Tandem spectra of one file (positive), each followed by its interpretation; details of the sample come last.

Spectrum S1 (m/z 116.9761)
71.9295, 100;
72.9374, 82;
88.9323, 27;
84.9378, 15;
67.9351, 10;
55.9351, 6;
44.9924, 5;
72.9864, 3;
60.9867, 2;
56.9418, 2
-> Likely inorganic or metal-containing ion. Confidence 0.80.

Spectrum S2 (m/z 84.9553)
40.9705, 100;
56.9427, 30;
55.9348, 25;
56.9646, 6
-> Likely inorganic or metal-containing ion. Confidence 0.80.

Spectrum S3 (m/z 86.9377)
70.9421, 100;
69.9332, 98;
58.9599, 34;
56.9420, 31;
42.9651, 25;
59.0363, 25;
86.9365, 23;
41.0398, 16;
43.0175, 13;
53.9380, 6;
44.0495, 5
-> Unassigned.

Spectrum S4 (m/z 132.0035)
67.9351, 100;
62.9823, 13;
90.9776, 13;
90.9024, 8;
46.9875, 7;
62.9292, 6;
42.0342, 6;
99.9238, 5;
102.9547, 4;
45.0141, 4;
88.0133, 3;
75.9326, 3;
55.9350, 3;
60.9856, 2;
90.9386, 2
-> Likely inorganic or metal-containing ion. Confidence 0.80.

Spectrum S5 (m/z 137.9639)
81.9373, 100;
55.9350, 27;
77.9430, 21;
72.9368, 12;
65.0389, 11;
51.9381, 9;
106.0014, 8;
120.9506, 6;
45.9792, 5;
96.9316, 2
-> Likely inorganic or metal-containing ion. Confidence 0.80.

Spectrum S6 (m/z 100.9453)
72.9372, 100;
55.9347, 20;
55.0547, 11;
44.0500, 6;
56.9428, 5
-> Likely inorganic or metal-containing ion. Confidence 0.80.

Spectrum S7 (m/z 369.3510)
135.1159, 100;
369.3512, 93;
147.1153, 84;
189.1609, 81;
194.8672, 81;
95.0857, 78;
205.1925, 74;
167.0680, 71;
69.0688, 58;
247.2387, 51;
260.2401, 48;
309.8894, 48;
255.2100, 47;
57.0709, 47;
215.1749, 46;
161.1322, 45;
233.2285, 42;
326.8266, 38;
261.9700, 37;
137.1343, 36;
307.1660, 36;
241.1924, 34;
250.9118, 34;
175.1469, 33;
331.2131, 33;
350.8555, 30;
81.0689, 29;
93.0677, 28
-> Ion formula C27H45+; adduct and structure open. Much of the strong signal is not assigned to this ion.

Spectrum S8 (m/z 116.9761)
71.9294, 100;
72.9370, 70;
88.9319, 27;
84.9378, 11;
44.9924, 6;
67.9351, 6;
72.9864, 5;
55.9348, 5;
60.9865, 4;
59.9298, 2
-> Likely inorganic or metal-containing ion. Confidence 0.80.

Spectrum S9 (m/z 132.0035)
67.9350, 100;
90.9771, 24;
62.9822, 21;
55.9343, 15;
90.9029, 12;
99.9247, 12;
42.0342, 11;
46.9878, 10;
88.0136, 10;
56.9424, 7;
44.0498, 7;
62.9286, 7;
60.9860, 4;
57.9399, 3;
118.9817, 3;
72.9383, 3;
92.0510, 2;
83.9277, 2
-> Likely inorganic or metal-containing ion. Confidence 0.80.

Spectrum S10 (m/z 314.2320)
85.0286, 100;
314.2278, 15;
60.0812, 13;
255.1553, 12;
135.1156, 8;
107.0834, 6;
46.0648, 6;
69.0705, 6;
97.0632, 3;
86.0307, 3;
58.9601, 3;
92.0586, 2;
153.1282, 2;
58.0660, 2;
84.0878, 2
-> Tentative formulas, best first: C17H32NO4+ (score 0.74, explains 49%). Assuming C17H32NO4+: main product ions: 135.1156 C10H15+, 85.0286 C4H5O2+, 69.0705 C5H9+, 60.0812 C3H10N+, 46.0648 C2H8N+. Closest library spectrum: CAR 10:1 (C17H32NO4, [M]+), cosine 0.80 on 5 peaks; too weak to name it.

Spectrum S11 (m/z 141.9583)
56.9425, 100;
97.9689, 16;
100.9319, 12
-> Likely inorganic or metal-containing ion. Confidence 0.80.

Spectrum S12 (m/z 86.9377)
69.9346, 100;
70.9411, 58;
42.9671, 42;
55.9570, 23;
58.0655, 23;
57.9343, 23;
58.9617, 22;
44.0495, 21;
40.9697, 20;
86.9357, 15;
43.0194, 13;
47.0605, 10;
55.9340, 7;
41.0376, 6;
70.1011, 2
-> Not annotated.

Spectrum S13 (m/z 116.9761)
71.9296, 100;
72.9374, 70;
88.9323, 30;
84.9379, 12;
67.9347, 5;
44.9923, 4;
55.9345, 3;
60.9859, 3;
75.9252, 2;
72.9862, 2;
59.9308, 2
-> Likely inorganic or metal-containing ion. Confidence 0.80.

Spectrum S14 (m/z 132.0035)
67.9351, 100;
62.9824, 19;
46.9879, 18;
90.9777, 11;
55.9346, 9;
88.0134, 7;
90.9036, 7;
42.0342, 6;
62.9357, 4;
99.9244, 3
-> Likely inorganic or metal-containing ion. Confidence 0.80.

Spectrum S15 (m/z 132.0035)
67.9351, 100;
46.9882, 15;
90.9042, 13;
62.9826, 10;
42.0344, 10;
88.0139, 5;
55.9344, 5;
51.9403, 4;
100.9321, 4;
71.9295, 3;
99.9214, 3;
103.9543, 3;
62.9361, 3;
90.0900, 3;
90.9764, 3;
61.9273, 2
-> Likely inorganic or metal-containing ion. Confidence 0.80.

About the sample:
Species: Homo sapiens
Mass spectrometer: 6545 Q-TOF LC/MS
Study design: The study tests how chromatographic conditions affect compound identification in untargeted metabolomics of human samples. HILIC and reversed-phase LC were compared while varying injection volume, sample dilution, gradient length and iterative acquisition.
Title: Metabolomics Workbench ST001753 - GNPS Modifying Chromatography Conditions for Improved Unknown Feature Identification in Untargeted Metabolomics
Tags: GNPS
MassIVE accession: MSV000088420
